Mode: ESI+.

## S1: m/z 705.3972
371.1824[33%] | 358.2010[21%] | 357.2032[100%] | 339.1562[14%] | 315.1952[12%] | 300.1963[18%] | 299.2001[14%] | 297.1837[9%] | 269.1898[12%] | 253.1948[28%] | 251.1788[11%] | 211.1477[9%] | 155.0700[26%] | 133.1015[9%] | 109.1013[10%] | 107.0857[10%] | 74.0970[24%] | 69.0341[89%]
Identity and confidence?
By mass alone: 155.0700 C8H11O3+, 109.1013 C8H13+, 107.0857 C8H11+, 74.0970 C4H12N+. No formula scored well. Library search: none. RT = 6.7 min

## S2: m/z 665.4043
317.2108[49%] "C20H29O3+" | 299.1993[23%] | 271.2052[27%] "C19H27O+" | 269.1894[31%] "C19H25O+" | 254.1980[26%] | 253.1950[61%] "C19H25+" | 227.1432[31%] "C16H19O+" | 211.1476[36%] "C16H19+" | 197.1323[26%] "C15H17+" | 175.1118[25%] "C12H15O+" | 159.1168[23%] | 147.0803[36%] | 133.1013[29%] | 121.1014[23%] | 109.1015[28%] "C8H13+" | 107.0859[35%] "C8H11+" | 95.0860[27%] "C7H11+" | 74.0970[100%]
What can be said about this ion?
Ion formula probably C40H57O8+. This ion alone may not settle the call. RT = 6.8 min

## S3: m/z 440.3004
424.2167[4%] | 423.2136[16%] | 135.1169[4%] | 133.1010[3%] | 123.1168[2%] | 121.1012[4%] | 119.0859[3%] | 109.1014[4%] | 107.0858[5%] "C8H11+" | 95.0859[6%] "C7H11+" | 93.0702[4%] "C7H9+" | 83.0860[4%] | 81.0704[6%] "C6H9+" | 75.1002[5%] | 74.0970[100%] | 69.0705[3%] | 67.0548[3%] | 57.0705[9%] "C4H9+"
Identity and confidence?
Ion formula probably C24H42NO6+. RT = 6.8 min

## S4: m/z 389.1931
389.1926[100%] "C20H30NaO6+ precursor" | 329.2114[6%] | 269.1899[8%] "C19H25O+" | 251.1791[8%] "C19H23+" | 235.0940[12%] "C11H16NaO4+" | 147.0805[6%] | 145.1012[5%] | 133.1012[4%] | 121.1014[5%] | 119.0856[5%] "C9H11+" | 109.1015[5%] "C8H13+" | 107.0858[7%] "C8H11+" | 95.0860[6%] "C7H11+" | 93.0703[4%] "C7H9+" | 81.0704[5%] "C6H9+" | 74.0970[35%] | 67.0548[4%] "C5H7+" | 57.0705[4%] "C4H9+"
What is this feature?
Ion formula probably C20H30NaO6+. RT = 6.8 min

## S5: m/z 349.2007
317.2109[49%] | 271.2050[54%] "C19H27O+ (CH2O4 lost)" | 253.1945[39%] "C19H25+ (CH4O5 lost)" | 209.1151[25%] | 175.1117[85%] "C12H15O+" | 167.1066[56%] "C10H15O2+" | 159.1168[32%] | 149.0960[36%] | 147.1168[30%] | 133.1011[31%] | 123.1169[79%] | 121.1014[45%] | 109.1014[39%] "C8H13+" | 107.0859[100%] "C8H11+" | 105.0701[32%] "C8H9+" | 95.0858[29%] "C7H11+" | 81.0704[28%] "C6H9+" | 74.0970[54%]
Best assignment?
Ion C20H29O5+, likely [M+H]+ of C20H28O5; structure open. RT = 6.8 min

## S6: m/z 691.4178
357.2036[96%] "C20H30NaO4+" | 300.1974[33%] | 299.2002[30%] "C20H27O2+" | 253.1943[51%] | 211.1485[25%] "C16H19+" | 197.1331[27%] "C15H17+" | 159.1171[27%] | 145.1010[24%] | 133.1011[29%] | 131.0859[27%] | 121.1013[31%] | 119.0856[24%] "C9H11+" | 109.1013[26%] "C8H13+" | 107.0859[30%] "C8H11+" | 95.0859[29%] "C7H11+" | 93.0704[24%] "C7H9+" | 81.0705[24%] "C6H9+" | 74.0970[100%]
What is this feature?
Ion formula probably C40H60NaO8+. This ion alone may not settle the call. RT = 6.8 min

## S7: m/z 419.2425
401.2320[11%] "C24H33O5+ (H2O lost)" | 284.2090[7%] | 283.2053[29%] "C20H27O+" | 265.1949[8%] "C20H25+" | 213.1272[6%] "C15H17O+" | 201.1273[13%] "C14H17O+" | 187.1116[26%] "C13H15O+" | 173.0959[10%] "C12H13O+" | 161.0960[17%] "C11H13O+" | 159.1167[6%] | 147.0804[17%] | 145.1009[13%] | 145.0647[42%] "C10H9O+" | 123.1169[22%] | 95.0860[5%] "C7H11+" | 81.0704[10%] "C6H9+" | 74.0970[100%] | 57.0705[12%] "C4H9+"
What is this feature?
Ion C24H35O6+, likely [M+H]+ of C24H34O6; structure open. RT = 6.8 min

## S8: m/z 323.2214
293.1161[12%] | 287.2004[10%] "C19H27O2+ (2 H2O lost)" | 259.2056[15%] "C18H27O+ (CH2O2 + H2O lost)" | 241.1948[13%] "C18H25+ (CH6O4 lost)" | 187.0750[17%] | 175.0753[10%] "C11H11O2+" | 163.0753[59%] "C10H11O2+" | 151.0752[58%] "C9H11O2+" | 137.0596[59%] "C8H9O2+" | 133.1012[9%] | 131.0491[22%] "C9H7O+" | 123.1169[11%] | 109.1013[19%] "C8H13+" | 107.0856[10%] "C8H11+" | 95.0859[13%] "C7H11+" | 81.0704[10%] "C6H9+" | 74.0970[100%] | 57.0706[11%] "C4H9+"
Identity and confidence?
Ion C19H31O4+, likely [M+H]+ of C19H30O4; structure open. RT = 6.8 min.
Possible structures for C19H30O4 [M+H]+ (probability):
8-Gingerol, CCCCCCCC(O)CC(=O)CCc1ccc(O)c(OC)c1 0.10
none of these 0.90

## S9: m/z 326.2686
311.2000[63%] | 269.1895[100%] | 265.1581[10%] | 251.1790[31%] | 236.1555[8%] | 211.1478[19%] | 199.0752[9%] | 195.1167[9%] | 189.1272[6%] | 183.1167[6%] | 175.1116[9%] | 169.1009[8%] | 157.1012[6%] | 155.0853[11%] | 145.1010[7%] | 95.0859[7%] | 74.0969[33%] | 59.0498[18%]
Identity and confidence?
Ion formula probably C19H36NO3+. Some main peaks are unassigned, so the spectrum may be mixed. RT = 6.8 min

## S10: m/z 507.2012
220.1047[8%] | 219.1013[53%] "C13H15O3+" | 201.0907[7%] "C13H13O2+" | 189.0908[15%] "C12H13O2+" | 174.0674[3%] | 163.0749[4%] | 159.0804[4%] | 151.0753[5%] "C9H11O2+" | 148.0471[11%] | 147.0439[100%] "C9H7O2+" | 137.0596[12%] "C8H9O2+" | 133.1013[3%] | 131.0856[4%] | 121.1013[3%] | 119.0492[9%] "C8H7O+" | 95.0856[3%] | 74.0970[43%] | 57.0705[4%]
Annotation?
Tentatively Lariciresinol p-coumarate, COc1cc(CC2COC(c3ccc(O)c(OC)c3)C2COC(=O)C=Cc2ccc(O)cc2)ccc1O or a related isomer (C29H30O8, [M+H]+). RT = 6.8 min.
Possible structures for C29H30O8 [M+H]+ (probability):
Lariciresinol p-coumarate, COc1cc(CC2COC(c3ccc(O)c(OC)c3)C2COC(=O)C=Cc2ccc(O)cc2)ccc1O 0.11
COc1cc(C2c3cc(O)c(OC)cc3CC(CO)C2COC(=O)C=Cc2ccc(O)cc2)ccc1O 0.05
COc1cc(C2c3cc(O)c(OC)cc3CC(COC(=O)C=Cc3ccc(O)cc3)C2CO)ccc1O (in silico) 0.03
none of these 0.81

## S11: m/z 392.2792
335.1227[11%] | 329.2101[9%] | 311.2012[11%] "C21H27O2+ (C2H11NO2 lost)" | 269.1904[12%] | 251.1793[7%] | 145.1007[6%] | 133.1013[7%] | 121.1014[7%] | 119.0855[6%] "C9H11+" | 109.1015[7%] "C8H13+" | 109.0649[6%] "C7H9O+" | 107.0858[10%] "C8H11+" | 105.0705[6%] "C8H9+" | 95.0856[8%] "C7H11+" | 93.0702[8%] "C7H9+" | 81.0703[10%] "C6H9+" | 74.0970[100%] "C4H12N+" | 57.0705[11%] "C4H9+"
Which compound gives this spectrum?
Ion formula probably C23H38NO4+. RT = 6.8 min

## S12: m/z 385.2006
267.1746[37%] "C19H23O+" | 225.1635[29%] "C17H21+" | 223.1489[21%] "C17H19+" | 198.0990[18%] | 197.0960[82%] "C14H13O+" | 185.0967[21%] "C13H13O+" | 173.0961[71%] "C12H13O+" | 171.0802[22%] "C12H11O+" | 159.0805[32%] "C11H11O+" | 155.0854[56%] "C12H11+" | 147.1165[17%] | 121.1012[21%] | 109.1014[23%] "C8H13+" | 107.0860[18%] "C8H11+" | 95.0859[61%] "C7H11+" | 93.0703[18%] "C7H9+" | 81.0704[29%] "C6H9+" | 74.0970[100%]
What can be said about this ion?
Ion C23H29O5+, likely [M+H]+ of C23H28O5; structure open. RT = 6.8 min.
Possible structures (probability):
CC(=O)c1ccc2c(c1)C=CC1C(C)(COC(=O)CCC(=O)O)CCCC21C as [M+H]+ (in silico) 0.06
CC(=O)c1ccc2c(c1)C(O)CC1C(C)(COC(=O)CCC(=O)O)CCCC21C as [M+H-H2O]+ 0.06
none of these 0.88

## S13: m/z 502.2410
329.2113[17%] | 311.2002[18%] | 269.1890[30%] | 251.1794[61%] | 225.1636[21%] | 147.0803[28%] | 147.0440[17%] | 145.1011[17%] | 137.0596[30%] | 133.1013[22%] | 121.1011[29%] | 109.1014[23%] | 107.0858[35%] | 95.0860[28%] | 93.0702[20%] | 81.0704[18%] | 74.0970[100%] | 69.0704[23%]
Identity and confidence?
By mass alone: 109.1014 C8H13+, 107.0858 C8H11+, 95.0860 C7H11+, 93.0702 C7H9+, 81.0704 C6H9+, 74.0970 C4H12N+, 69.0704 C5H9+. Candidate ion formulas, none certain: C25H37NNaO8+ 0.14. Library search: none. RT = 6.8 min

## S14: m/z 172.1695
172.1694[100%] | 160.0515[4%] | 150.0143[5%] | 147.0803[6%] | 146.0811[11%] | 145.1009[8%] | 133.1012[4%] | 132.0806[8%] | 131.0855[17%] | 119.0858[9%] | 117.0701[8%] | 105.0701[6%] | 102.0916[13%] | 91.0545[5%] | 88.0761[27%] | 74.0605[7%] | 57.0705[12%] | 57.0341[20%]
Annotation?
Ion C10H22NO+, likely [M+H]+ of C10H21NO; structure open. RT = 6.9 min

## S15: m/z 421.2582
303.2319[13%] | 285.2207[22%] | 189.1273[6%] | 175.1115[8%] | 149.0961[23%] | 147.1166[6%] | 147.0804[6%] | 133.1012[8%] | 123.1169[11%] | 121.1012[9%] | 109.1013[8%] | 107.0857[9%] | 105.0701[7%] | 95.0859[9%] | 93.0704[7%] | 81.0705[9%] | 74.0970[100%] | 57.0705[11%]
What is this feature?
Ion formula probably C24H37O6+. This ion alone may not settle the call. Some main peaks are unassigned, so the spectrum may be mixed. RT = 6.9 min

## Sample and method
Source given for the study: environmental samples
Mass spectrometer: Q Exactive HF
Study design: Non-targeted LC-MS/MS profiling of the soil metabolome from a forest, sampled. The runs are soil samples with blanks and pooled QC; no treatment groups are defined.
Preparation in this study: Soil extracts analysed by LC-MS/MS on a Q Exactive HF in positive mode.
Sample: material: forest soil; setting: forest; method: positive mode LC-MS/MS, Q Exactive HF
Title: Tuebingen Forest Soil Meta-Metabolome
Keywords: Soil, Meta-Metabolome
Accession: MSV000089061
